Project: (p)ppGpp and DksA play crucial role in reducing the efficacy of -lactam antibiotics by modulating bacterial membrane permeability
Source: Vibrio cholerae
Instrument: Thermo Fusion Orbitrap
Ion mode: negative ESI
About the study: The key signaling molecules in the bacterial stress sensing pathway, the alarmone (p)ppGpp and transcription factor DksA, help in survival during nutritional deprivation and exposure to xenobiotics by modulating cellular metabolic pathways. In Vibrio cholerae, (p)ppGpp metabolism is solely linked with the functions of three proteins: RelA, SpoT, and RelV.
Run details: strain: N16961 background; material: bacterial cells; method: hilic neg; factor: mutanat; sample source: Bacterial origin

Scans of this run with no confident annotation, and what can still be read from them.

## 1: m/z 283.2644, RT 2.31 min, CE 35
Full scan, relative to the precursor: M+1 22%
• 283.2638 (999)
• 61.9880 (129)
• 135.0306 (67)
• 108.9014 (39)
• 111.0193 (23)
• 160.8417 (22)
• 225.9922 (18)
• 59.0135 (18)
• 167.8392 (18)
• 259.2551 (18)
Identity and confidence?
Ion formula probably C18H35O2-.

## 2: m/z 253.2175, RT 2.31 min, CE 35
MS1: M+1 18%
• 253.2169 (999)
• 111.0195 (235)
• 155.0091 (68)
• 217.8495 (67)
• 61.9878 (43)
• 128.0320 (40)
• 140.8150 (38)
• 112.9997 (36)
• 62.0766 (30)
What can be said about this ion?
Ion formula probably C16H29O2-. This scan alone may not settle the call.

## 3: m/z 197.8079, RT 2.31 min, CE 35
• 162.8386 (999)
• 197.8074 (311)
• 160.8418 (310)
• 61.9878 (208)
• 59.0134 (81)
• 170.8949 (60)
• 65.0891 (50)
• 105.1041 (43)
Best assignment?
Likely inorganic or metal-containing ion.

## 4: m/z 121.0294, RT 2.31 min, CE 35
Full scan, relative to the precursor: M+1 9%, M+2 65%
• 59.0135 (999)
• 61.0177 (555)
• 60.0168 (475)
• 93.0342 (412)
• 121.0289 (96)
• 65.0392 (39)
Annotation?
C7H5O2-; most likely C7H6O2 as [M-H]-. No structure assigned.

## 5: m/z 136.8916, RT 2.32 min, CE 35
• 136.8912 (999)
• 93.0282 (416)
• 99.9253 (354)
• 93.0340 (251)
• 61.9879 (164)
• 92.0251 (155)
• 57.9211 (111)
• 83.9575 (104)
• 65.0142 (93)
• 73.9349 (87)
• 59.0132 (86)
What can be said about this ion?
Likely inorganic or metal-containing ion. This scan alone may not settle the call.

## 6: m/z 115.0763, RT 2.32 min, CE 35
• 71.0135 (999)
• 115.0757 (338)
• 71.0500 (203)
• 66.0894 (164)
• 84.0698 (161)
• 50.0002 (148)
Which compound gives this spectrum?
C6H11O2-; most likely C6H12O2 as [M-H]-. No structure assigned. The spectrum may be mixed.
Peak assignments: 115.0757: C6H11O2- precursor; 71.0500: C4H7O- (C2H4O lost); 71.0135: C3H3O2- (C3H8 lost)

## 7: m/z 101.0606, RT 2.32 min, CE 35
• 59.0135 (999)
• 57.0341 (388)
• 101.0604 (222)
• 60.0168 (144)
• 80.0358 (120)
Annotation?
C5H9O2-; most likely C5H10O2 as [M-H]-. No structure assigned. The spectrum may be mixed.
Peak assignments: 101.0604: C5H9O2- precursor; 59.0135: C2H3O2- (C3H6 lost); 57.0341: C3H5O- (C2H4O lost)
Candidates for C5H10O2 [M-H]-, with the chance of each: isovalerate, CC(C)CC(=O)O (31%); Propyl acetate, CCCOC(C)=O (11%); Isopropyl acetate, CC(=O)OC(C)C (7%); Pivalic acid, CC(C)(C)C(=O)O (5%); Methyl isobutyrate, COC(=O)C(C)C (4%); other (42%)

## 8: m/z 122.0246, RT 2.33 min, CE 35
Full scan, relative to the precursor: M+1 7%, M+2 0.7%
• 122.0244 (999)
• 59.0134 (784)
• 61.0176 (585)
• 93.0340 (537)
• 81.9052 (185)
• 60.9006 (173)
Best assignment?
Ion formula probably C6H4NO2-.

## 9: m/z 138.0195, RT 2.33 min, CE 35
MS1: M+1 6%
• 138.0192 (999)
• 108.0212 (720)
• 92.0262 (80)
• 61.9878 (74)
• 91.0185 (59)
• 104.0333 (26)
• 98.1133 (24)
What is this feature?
Ion formula C6H4NO3-; adduct and structure open.

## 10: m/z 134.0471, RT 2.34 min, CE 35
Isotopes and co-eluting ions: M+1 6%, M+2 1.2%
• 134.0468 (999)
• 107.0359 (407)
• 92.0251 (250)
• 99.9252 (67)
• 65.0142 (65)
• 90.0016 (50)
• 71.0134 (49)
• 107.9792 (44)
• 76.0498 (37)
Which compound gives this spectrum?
[M-H]- of C5H5N5, probably Adenine, Nc1nc[nH]c2ncnc1-2.
Peak assignments: 134.0468: C5H4N5- precursor; 107.0359: C4H3N4- (HCN lost); 92.0251: C4H2N3- (CH2N2 lost); 65.0142: C3HN2- (C2H3N3 lost)
Candidates for C5H5N5 [M-H]-, with the chance of each: Adenine, Nc1nc[nH]c2ncnc1-2 (73%); other (27%)

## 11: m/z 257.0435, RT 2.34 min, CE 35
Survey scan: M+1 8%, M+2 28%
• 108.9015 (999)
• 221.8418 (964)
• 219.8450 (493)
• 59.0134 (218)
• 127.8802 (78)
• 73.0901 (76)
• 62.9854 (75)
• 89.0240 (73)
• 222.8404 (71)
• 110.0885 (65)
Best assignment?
Likely inorganic or metal-containing ion.

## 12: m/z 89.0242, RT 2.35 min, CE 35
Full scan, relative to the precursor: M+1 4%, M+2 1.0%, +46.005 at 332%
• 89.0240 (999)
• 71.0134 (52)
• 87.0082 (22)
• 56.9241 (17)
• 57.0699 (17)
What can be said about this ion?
C3H5O3-; most likely C3H6O3 as [M-H]-. No structure assigned.

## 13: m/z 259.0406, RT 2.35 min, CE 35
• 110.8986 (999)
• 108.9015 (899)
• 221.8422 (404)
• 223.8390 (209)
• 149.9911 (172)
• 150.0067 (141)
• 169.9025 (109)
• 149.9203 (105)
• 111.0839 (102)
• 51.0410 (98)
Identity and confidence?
Likely inorganic or metal-containing ion. The spectrum may be mixed.

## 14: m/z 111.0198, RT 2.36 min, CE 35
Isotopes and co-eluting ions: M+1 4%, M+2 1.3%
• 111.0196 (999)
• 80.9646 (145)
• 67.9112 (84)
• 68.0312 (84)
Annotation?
Ion formula C4H3N2O2-; adduct and structure open. May be an in-source fragment.

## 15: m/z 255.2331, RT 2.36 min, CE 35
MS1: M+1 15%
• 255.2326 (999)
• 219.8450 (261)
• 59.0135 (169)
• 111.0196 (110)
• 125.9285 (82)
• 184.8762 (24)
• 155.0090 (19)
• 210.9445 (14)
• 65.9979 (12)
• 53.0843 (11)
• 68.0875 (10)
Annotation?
C16H31O2-; most likely C16H32O2 as [M-H]-. No structure assigned.
